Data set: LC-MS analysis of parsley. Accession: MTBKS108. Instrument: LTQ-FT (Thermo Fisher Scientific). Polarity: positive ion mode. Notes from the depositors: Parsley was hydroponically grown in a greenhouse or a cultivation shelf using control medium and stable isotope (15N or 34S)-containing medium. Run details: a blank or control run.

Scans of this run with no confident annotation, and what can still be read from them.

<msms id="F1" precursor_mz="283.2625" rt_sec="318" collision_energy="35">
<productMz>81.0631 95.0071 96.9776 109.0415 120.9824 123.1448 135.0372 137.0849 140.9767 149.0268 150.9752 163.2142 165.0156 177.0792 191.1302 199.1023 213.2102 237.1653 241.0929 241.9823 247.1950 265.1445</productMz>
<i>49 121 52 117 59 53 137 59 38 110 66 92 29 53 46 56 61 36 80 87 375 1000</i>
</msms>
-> Ion formula probably C18H35O2+. A better scan would help confirm this. Some main peaks are unassigned, so the spectrum may be mixed.

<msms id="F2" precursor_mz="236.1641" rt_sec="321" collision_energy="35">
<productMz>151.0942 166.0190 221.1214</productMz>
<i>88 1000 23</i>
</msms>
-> Ion formula probably C14H22NO2+. Some main peaks are unassigned, so the spectrum may be mixed.

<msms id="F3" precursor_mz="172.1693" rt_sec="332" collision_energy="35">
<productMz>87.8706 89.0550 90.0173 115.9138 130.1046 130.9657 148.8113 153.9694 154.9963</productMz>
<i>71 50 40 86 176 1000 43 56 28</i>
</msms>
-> Ion formula probably C10H22NO+. Some main peaks are unassigned, so the spectrum may be mixed.

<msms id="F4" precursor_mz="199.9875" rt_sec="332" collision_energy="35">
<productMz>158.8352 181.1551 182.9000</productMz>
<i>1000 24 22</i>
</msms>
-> Reads as inorganic or metal-containing ion. A better scan would help confirm this. Confidence 0.78. The spectrum may be mixed.

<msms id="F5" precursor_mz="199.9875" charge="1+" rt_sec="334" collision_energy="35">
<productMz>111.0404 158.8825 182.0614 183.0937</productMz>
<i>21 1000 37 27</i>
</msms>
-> Reads as inorganic or metal-containing ion. A better scan would help confirm this. Confidence 0.78. The spectrum may be mixed.

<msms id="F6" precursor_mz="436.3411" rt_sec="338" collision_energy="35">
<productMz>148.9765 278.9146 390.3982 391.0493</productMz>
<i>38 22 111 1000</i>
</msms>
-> Ion formula probably C26H46NO4+. A better scan would help confirm this. Some main peaks are unassigned, so the spectrum may be mixed.

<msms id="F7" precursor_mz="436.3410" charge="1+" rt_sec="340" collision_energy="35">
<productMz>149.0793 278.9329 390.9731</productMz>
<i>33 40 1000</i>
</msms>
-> Ion formula probably C26H46NO4+. A better scan would help confirm this. Some main peaks are unassigned, so the spectrum may be mixed.

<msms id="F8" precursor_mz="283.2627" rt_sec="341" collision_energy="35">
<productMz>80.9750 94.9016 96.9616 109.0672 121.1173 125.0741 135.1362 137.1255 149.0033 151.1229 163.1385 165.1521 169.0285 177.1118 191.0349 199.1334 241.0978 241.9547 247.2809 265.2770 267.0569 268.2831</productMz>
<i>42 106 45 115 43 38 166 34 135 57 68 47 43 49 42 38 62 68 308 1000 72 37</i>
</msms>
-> Ion formula probably C18H35O2+. Some main peaks are unassigned, so the spectrum may be mixed.

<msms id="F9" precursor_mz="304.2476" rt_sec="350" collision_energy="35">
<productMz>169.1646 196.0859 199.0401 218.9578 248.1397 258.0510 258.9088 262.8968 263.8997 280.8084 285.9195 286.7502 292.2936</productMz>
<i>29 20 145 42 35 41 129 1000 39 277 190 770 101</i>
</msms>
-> Ion formula probably C16H34NO4+. This ion alone may not settle the call. Some main peaks are unassigned, so the spectrum may be mixed.

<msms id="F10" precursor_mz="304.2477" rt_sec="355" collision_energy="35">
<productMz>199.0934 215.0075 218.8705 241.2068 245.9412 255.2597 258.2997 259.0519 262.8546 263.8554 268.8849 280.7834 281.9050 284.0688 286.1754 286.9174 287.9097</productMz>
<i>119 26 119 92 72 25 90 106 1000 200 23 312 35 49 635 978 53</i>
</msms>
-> Ion formula probably C16H34NO4+. This ion alone may not settle the call. Some main peaks are unassigned, so the spectrum may be mixed.

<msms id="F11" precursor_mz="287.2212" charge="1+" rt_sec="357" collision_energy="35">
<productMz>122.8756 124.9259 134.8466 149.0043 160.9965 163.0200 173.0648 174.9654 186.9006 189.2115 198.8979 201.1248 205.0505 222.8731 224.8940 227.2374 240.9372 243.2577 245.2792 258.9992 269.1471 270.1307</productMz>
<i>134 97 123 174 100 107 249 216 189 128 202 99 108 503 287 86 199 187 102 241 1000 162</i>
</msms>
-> Ion formula probably C16H31O4+. A better scan would help confirm this. Some main peaks are unassigned, so the spectrum may be mixed.

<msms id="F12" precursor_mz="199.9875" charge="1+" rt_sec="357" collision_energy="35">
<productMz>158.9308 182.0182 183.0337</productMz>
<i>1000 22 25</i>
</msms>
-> Reads as inorganic or metal-containing ion. A better scan would help confirm this. Confidence 0.78.

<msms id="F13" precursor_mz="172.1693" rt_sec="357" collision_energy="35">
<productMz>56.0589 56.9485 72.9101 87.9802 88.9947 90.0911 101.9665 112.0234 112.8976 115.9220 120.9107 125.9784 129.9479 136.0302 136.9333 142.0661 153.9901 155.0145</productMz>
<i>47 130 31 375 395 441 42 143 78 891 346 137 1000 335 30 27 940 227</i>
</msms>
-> Ion formula probably C10H22NO+. A better scan would help confirm this. Some main peaks are unassigned, so the spectrum may be mixed.

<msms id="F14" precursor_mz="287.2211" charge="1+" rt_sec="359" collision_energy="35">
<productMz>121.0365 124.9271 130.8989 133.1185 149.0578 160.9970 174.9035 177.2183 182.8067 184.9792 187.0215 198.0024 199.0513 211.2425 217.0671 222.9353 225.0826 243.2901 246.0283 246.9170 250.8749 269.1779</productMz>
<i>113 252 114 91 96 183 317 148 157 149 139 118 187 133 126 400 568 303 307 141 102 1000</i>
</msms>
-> Ion formula probably C16H31O4+. A better scan would help confirm this. Some main peaks are unassigned, so the spectrum may be mixed.

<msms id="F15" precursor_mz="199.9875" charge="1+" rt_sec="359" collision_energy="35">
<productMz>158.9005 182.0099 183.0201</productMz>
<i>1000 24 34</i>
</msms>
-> Reads as inorganic or metal-containing ion. A better scan would help confirm this. Confidence 0.78.
